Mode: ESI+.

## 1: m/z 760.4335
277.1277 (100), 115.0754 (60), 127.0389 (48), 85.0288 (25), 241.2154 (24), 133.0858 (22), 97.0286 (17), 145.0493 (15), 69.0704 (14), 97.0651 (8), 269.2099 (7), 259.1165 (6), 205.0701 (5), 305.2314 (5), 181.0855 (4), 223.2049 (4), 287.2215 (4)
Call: Tentatively CCCC(O)CC(=O)OC1C(OC2C(CO)OC(OCC(O)CCCCCCCCCCCCC(O)C(=O)O)C(O)C2O)OC(CO)C(O)C1O or a related isomer (C34H62O17, [M+NH4]+). Likely class: Saccharolipids. Eluted at 6.1 min.
Peaks:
  305.2314 C16H33O5+
  287.2215 C16H31O4+
  277.1277 C12H21O7+
  241.2154 C15H29O2+
  223.2049 C15H27O+
  205.0701 C8H13O6+
  181.0855 C10H13O3+
  145.0493 C6H9O4+
  133.0858 C6H13O3+
  127.0389 C6H7O3+
  115.0754 C6H11O2+
  97.0651 C6H9O+
  97.0286 C5H5O2+
  85.0288 C4H5O2+
  69.0704 C5H9+

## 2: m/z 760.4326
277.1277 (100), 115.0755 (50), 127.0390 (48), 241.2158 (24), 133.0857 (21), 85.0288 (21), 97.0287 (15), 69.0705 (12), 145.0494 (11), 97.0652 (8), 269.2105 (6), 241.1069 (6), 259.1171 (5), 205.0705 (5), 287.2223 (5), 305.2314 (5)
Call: Tentatively CCCC(O)CC(=O)OC1C(OC2C(CO)OC(OCC(O)CCCCCCCCCCCCC(O)C(=O)O)C(O)C2O)OC(CO)C(O)C1O or a related isomer (C34H62O17, [M+NH4]+). Likely class: Saccharolipids. Eluted at 6.1 min.
Peaks:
  305.2314 C16H33O5+
  287.2223 C16H31O4+
  277.1277 C12H21O7+
  269.2105 C16H29O3+
  259.1171 C12H19O6+
  241.2158 C15H29O2+
  241.1069 C12H17O5+
  205.0705 C8H13O6+
  145.0494 C6H9O4+
  133.0857 C6H13O3+
  127.0390 C6H7O3+
  115.0755 C6H11O2+
  97.0652 C6H9O+
  97.0287 C5H5O2+
  85.0288 C4H5O2+
  69.0705 C5H9+

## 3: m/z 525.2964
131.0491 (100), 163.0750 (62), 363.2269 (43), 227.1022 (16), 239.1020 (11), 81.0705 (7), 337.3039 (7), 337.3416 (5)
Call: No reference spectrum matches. Formula candidates: C30H41N2O6+ (79% of fragment height). Fragments with one fitting formula: 81.0705 C6H9+. Eluted at 6.1 min.

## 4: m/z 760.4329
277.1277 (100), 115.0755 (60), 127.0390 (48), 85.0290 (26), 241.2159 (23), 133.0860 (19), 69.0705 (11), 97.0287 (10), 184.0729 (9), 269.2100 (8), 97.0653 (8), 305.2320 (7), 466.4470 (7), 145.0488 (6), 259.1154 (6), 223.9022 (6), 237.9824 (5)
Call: Tentatively CCCC(O)CC(=O)OC1C(OC2C(CO)OC(OCC(O)CCCCCCCCCCCCC(O)C(=O)O)C(O)C2O)OC(CO)C(O)C1O or a related isomer (C34H62O17, [M+NH4]+). Likely class: Saccharolipids. Eluted at 6.1 min.
Peaks:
  305.2320 C16H33O5+
  277.1277 C12H21O7+
  241.2159 C15H29O2+
  237.9824 C5H4NO10+
  145.0488 C6H9O4+
  133.0860 C6H13O3+
  127.0390 C6H7O3+
  115.0755 C6H11O2+
  97.0653 C6H9O+
  97.0287 C5H5O2+
  85.0290 C4H5O2+
  69.0705 C5H9+

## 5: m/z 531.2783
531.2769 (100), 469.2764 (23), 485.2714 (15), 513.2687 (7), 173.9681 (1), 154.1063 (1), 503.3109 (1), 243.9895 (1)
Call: Ion C24H44NaO11+, likely [M+Na]+ of C24H44O11; structure open. This scan alone may not settle the call. Eluted at 6.2 min.
Peaks:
  531.2769 precursor
  513.2687 C24H42NaO10+ (H2O lost)
  485.2714 C23H42NaO9+ (CH2O2 lost)
  469.2764 C23H42NaO8+ (CH2O3 lost)

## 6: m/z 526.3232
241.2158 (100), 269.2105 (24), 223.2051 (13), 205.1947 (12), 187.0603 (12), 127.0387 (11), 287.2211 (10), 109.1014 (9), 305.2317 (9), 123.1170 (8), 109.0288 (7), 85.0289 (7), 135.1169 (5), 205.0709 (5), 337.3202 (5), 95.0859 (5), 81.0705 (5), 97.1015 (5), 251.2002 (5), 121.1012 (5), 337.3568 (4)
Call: Best ion formula, uncertain: C24H48NO11+. This scan alone may not settle the call. Eluted at 6.2 min.
Peaks:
  305.2317 C16H33O5+
  287.2211 C16H31O4+
  269.2105 C16H29O3+
  251.2002 C16H27O2+
  241.2158 C15H29O2+
  223.2051 C15H27O+
  205.1947 C15H25+
  205.0709 C8H13O6+
  187.0603 C8H11O5+
  135.1169 C10H15+
  127.0387 C6H7O3+
  123.1170 C9H15+
  121.1012 C9H13+
  109.1014 C8H13+
  109.0288 C6H5O2+
  97.1015 C7H13+
  95.0859 C7H11+
  85.0289 C4H5O2+
  81.0705 C6H9+

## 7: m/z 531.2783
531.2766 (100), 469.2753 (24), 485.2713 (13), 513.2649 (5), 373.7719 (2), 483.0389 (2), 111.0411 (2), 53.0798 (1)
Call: Ion C24H44NaO11+, likely [M+Na]+ of C24H44O11; structure open. This scan alone may not settle the call. Eluted at 6.2 min.
Peaks:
  531.2766 precursor
  485.2713 C23H42NaO9+ (CH2O2 lost)
  469.2753 C23H42NaO8+ (CH2O3 lost)
  111.0411 C4H8NaO2+

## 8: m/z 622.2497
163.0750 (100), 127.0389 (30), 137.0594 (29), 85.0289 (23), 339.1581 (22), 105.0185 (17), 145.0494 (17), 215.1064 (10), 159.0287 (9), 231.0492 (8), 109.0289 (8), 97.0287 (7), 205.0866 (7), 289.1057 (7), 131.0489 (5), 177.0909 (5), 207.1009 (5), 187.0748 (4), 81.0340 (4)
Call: Ion C30H40NO13+, likely [M+NH4]+ of C30H36O13; structure open. Eluted at 6.2 min.
Peaks:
  339.1581 C21H23O4+
  231.0492 C9H11O7+
  215.1064 C14H15O2+
  207.1009 C12H15O3+
  205.0866 C12H13O3+
  187.0748 C12H11O2+
  177.0909 C11H13O2+
  163.0750 C10H11O2+
  159.0287 C6H7O5+
  145.0494 C6H9O4+
  137.0594 C8H9O2+
  131.0489 C9H7O+
  127.0389 C6H7O3+
  109.0289 C6H5O2+
  105.0185 C3H5O4+
  97.0287 C5H5O2+
  85.0289 C4H5O2+
  81.0340 C5H5O+

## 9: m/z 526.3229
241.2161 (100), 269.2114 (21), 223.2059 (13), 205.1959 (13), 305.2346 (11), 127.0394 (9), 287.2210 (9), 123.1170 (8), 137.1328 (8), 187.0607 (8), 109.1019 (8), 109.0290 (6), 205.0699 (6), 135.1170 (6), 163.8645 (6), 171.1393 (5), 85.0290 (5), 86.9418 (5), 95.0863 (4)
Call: Best ion formula, uncertain: C24H48NO11+. This scan alone may not settle the call. Eluted at 6.2 min.
Peaks:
  287.2210 C16H31O4+
  269.2114 C16H29O3+
  241.2161 C15H29O2+
  223.2059 C15H27O+
  205.1959 C15H25+
  205.0699 C8H13O6+
  187.0607 C8H11O5+
  137.1328 C10H17+
  135.1170 C10H15+
  127.0394 C6H7O3+
  123.1170 C9H15+
  109.1019 C8H13+
  109.0290 C6H5O2+
  95.0863 C7H11+
  85.0290 C4H5O2+

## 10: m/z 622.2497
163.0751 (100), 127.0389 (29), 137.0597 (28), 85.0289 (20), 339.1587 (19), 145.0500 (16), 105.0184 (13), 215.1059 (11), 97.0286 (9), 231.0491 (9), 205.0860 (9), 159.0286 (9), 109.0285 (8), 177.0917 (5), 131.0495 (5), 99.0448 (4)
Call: Ion C30H40NO13+, likely [M+NH4]+ of C30H36O13; structure open. Eluted at 6.2 min.
Peaks:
  339.1587 C21H23O4+
  231.0491 C9H11O7+
  215.1059 C14H15O2+
  205.0860 C12H13O3+
  177.0917 C11H13O2+
  163.0751 C10H11O2+
  159.0286 C6H7O5+
  145.0500 C6H9O4+
  137.0597 C8H9O2+
  131.0495 C9H7O+
  127.0389 C6H7O3+
  109.0285 C6H5O2+
  105.0184 C3H5O4+
  99.0448 C5H7O2+
  97.0286 C5H5O2+
  85.0289 C4H5O2+

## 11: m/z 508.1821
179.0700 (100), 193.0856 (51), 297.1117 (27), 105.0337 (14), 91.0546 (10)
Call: Ion C24H30NO11+, likely [M+NH4]+ of C24H26O11; structure open. This scan alone may not settle the call. Eluted at 6.2 min.
Peaks:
  297.1117 C18H17O4+
  193.0856 C11H13O3+
  179.0700 C10H11O3+
  105.0337 C7H5O+
  91.0546 C7H7+

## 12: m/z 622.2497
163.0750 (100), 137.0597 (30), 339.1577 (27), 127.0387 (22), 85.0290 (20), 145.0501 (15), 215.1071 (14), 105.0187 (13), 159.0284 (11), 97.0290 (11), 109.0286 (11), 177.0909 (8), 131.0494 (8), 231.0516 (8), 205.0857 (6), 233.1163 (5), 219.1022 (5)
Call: Ion C30H40NO13+, likely [M+NH4]+ of C30H36O13; structure open. Eluted at 6.2 min.
Peaks:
  339.1577 C21H23O4+
  233.1163 C14H17O3+
  219.1022 C13H15O3+
  215.1071 C14H15O2+
  205.0857 C12H13O3+
  177.0909 C11H13O2+
  163.0750 C10H11O2+
  159.0284 C6H7O5+
  145.0501 C6H9O4+
  137.0597 C8H9O2+
  131.0494 C9H7O+
  127.0387 C6H7O3+
  109.0286 C6H5O2+
  105.0187 C3H5O4+
  97.0290 C5H5O2+
  85.0290 C4H5O2+

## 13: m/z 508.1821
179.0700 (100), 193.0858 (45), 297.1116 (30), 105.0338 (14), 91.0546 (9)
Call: Best ion formula, uncertain: C24H30NO11+. This scan alone may not settle the call. Eluted at 6.2 min.
Peaks:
  297.1116 C18H17O4+
  193.0858 C11H13O3+
  179.0700 C10H11O3+
  105.0338 C7H5O+
  91.0546 C7H7+

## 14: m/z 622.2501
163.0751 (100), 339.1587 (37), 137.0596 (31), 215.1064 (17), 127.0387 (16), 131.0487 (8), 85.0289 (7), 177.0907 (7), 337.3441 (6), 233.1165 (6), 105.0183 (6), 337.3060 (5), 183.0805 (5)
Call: Ion C30H40NO13+, likely [M+NH4]+ of C30H36O13; structure open. Eluted at 6.2 min.
Peaks:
  339.1587 C21H23O4+
  233.1165 C14H17O3+
  215.1064 C14H15O2+
  183.0805 C13H11O+
  177.0907 C11H13O2+
  163.0751 C10H11O2+
  137.0596 C8H9O2+
  131.0487 C9H7O+
  127.0387 C6H7O3+
  105.0183 C3H5O4+
  85.0289 C4H5O2+

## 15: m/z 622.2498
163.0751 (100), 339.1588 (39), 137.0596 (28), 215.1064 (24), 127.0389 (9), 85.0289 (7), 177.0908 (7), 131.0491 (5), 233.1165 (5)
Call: Ion C30H40NO13+, likely [M+NH4]+ of C30H36O13; structure open. Eluted at 6.2 min.
Peaks:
  339.1588 C21H23O4+
  233.1165 C14H17O3+
  215.1064 C14H15O2+
  177.0908 C11H13O2+
  163.0751 C10H11O2+
  137.0596 C8H9O2+
  131.0491 C9H7O+
  127.0389 C6H7O3+
  85.0289 C4H5O2+

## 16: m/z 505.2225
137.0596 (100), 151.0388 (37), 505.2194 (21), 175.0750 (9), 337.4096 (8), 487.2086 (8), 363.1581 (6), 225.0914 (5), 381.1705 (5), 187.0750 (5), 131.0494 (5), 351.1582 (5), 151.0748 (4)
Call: Best ion formula, uncertain: C30H33O7+. Eluted at 6.5 min.
Peaks:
  505.2194 precursor
  381.1705 C23H25O5+
  363.1581 C23H23O4+
  351.1582 C22H23O4+
  225.0914 C15H13O2+
  187.0750 C12H11O2+
  175.0750 C11H11O2+
  151.0748 C9H11O2+
  151.0388 C8H7O3+
  137.0596 C8H9O2+
  131.0494 C9H7O+

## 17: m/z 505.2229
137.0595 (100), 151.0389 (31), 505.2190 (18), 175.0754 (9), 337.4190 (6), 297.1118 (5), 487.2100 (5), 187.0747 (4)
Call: Best ion formula, uncertain: C30H33O7+. Eluted at 6.5 min.
Peaks:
  505.2190 precursor
  487.2100 C30H31O6+ (H2O lost)
  297.1118 C18H17O4+
  187.0747 C12H11O2+
  175.0754 C11H11O2+
  151.0389 C8H7O3+
  137.0595 C8H9O2+

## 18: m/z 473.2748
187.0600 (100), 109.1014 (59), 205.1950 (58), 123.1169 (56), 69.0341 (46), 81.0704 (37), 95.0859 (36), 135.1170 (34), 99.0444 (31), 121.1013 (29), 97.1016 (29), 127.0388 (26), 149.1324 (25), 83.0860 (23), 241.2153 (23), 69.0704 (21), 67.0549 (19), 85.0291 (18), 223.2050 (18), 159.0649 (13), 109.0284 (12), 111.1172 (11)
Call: Best ion formula, uncertain: C24H41O9+. Eluted at 6.5 min.
Peaks:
  241.2153 C15H29O2+
  223.2050 C15H27O+
  205.1950 C15H25+
  187.0600 C8H11O5+
  159.0649 C7H11O4+
  149.1324 C11H17+
  135.1170 C10H15+
  127.0388 C6H7O3+
  123.1169 C9H15+
  121.1013 C9H13+
  111.1172 C8H15+
  109.1014 C8H13+
  109.0284 C6H5O2+
  99.0444 C5H7O2+
  97.1016 C7H13+
  95.0859 C7H11+
  85.0291 C4H5O2+
  83.0860 C6H11+
  81.0704 C6H9+
  69.0704 C5H9+
  69.0341 C4H5O+
  67.0549 C5H7+

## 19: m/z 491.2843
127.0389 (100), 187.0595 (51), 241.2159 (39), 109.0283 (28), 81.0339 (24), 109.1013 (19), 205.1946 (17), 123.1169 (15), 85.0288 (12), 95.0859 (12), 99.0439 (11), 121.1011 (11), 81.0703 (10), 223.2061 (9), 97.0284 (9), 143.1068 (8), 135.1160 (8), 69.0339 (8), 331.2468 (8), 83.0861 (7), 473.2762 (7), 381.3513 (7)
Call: Ion C24H43O10+, likely [M+H]+ of C24H42O10; structure open. Eluted at 6.5 min.
Peaks:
  473.2762 C24H41O9+ (H2O lost)
  331.2468 C18H35O5+
  241.2159 C15H29O2+
  223.2061 C15H27O+
  205.1946 C15H25+
  187.0595 C8H11O5+
  143.1068 C8H15O2+
  135.1160 C10H15+
  127.0389 C6H7O3+
  123.1169 C9H15+
  121.1011 C9H13+
  109.1013 C8H13+
  109.0283 C6H5O2+
  99.0439 C5H7O2+
  97.0284 C5H5O2+
  95.0859 C7H11+
  85.0288 C4H5O2+
  83.0861 C6H11+
  81.0703 C6H9+
  81.0339 C5H5O+
  69.0339 C4H5O+

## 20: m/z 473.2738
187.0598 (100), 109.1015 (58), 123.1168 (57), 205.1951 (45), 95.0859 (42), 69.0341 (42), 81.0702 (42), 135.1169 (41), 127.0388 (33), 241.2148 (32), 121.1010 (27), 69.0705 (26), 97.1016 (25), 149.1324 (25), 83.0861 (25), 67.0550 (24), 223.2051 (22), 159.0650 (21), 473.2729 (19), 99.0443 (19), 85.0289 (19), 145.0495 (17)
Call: Best ion formula, uncertain: C24H41O9+. Eluted at 6.5 min.
Peaks:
  473.2729 precursor
  223.2051 C15H27O+
  205.1951 C15H25+
  187.0598 C8H11O5+
  159.0650 C7H11O4+
  149.1324 C11H17+
  145.0495 C6H9O4+
  135.1169 C10H15+
  127.0388 C6H7O3+
  123.1168 C9H15+
  121.1010 C9H13+
  109.1015 C8H13+
  99.0443 C5H7O2+
  97.1016 C7H13+
  95.0859 C7H11+
  85.0289 C4H5O2+
  83.0861 C6H11+
  81.0702 C6H9+
  69.0705 C5H9+
  69.0341 C4H5O+
  67.0550 C5H7+

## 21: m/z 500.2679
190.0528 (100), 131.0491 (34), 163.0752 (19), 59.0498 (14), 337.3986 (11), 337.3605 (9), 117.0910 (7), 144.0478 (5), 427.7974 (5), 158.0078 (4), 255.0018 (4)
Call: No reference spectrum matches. Formula candidates: C25H42NO7S+ (60% of fragment height). Fragments with one fitting formula: 117.0910 C6H13O2+. Eluted at 6.6 min.

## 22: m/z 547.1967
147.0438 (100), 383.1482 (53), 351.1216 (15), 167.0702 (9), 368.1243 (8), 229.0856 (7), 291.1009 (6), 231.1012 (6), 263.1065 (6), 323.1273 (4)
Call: Ion C31H31O9+, likely [M+H]+ of C31H30O9; structure open. Eluted at 6.6 min.
Peaks:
  383.1482 C22H23O6+
  351.1216 C21H19O5+
  323.1273 C20H19O4+
  291.1009 C19H15O3+
  263.1065 C18H15O2+
  231.1012 C14H15O3+
  229.0856 C14H13O3+
  167.0702 C9H11O3+
  147.0438 C9H7O2+

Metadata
Organism or sample type: Alpinia officinarum
Instrument: Orbitrap Fusion
Sample metadata: setting: botanical garden, adult live plants; material: stem
Title: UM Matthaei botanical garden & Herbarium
